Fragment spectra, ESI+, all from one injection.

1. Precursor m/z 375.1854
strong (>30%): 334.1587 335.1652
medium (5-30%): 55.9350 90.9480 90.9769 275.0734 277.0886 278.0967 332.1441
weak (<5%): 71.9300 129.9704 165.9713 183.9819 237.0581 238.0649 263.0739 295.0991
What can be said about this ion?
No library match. Formula candidates: C27H23N2+ (score 0.40, explains 59%). RT = 948 s

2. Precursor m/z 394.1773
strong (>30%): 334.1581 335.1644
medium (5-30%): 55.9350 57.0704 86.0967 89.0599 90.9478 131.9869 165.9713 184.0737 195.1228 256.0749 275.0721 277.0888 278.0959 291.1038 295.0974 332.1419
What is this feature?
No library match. Formula: undetermined. RT = 948 s

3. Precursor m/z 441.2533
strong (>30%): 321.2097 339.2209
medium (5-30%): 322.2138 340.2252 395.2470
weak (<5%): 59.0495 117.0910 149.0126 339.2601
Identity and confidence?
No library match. Formula candidates: C21H37N4O4S+ (score 0.22, explains 92%). Neutral losses: CH2O2 to 395.2470. RT = 945 s

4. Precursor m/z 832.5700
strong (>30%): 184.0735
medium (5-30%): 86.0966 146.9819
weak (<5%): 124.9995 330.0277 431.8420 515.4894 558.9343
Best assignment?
Ion formula probably C44H83NO11P+. Class: Glycerophospholipids. (p = 0.72). RT = 938 s.
Annotated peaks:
- 184.0735 C5H15NO4P+
- 86.0966 C5H12N+
Ranked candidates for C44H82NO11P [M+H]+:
- p-isopgf2-pc, CCCCCCCCCCCCCCCC(=O)OCC(COP(=O)([O-])OCC[N+](C)(C)C)OC(=O)CCCC=CCC1C(O)CC(O)C1C=CC(O)CCCCC, p=10%
- CCCCCCCCCCCCCCCC(=O)OC(COC(=O)CCCCCCC1C(O)CC(=O)C1C=CC(O)CCCCC)COP(=O)([O-])OCC[N+](C)(C)C, p=3%
- other, p=87%

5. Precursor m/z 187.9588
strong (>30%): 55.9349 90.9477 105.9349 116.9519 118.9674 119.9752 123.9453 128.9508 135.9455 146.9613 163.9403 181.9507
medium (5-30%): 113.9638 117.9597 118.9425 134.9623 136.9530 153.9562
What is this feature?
Reads as inorganic or metal-containing ion. (p = 0.80). RT = 942 s

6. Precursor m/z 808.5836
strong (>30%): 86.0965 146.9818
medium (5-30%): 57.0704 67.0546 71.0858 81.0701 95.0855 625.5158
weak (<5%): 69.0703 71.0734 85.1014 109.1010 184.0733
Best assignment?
Ion C44H84NNaO8P+, likely [M+Na]+ of C44H84NO8P; structure open. Class: Glycerophospholipids. (p = 0.73). RT = 947 s.
Annotated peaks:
- 146.9818 C2H5NaO4P+
- 95.0855 C7H11+
- 86.0965 C5H12N+
- 81.0701 C6H9+
- 71.0858 C5H11+
- 67.0546 C5H7+
- 57.0704 C4H9+

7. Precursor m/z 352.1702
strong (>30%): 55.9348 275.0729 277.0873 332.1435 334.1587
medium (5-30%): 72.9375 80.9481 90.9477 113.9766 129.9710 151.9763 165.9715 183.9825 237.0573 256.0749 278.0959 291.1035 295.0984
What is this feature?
Likely iron adduct ion: FeC18H32O3+. (p = 0.81). RT = 946 s

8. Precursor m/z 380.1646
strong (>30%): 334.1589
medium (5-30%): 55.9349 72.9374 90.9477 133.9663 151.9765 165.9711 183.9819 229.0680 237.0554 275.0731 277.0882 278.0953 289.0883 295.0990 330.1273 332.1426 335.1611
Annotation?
Likely iron adduct ion: FeC16H35NO3Cl+. (p = 0.86). RT = 946 s

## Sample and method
Acquired on: Q-Exactive plus
Run type: standard
Material: NIST standard mixture
Dose: 0.25 relative concentration
Method: MS1 resolution 17K, TOP8
Title: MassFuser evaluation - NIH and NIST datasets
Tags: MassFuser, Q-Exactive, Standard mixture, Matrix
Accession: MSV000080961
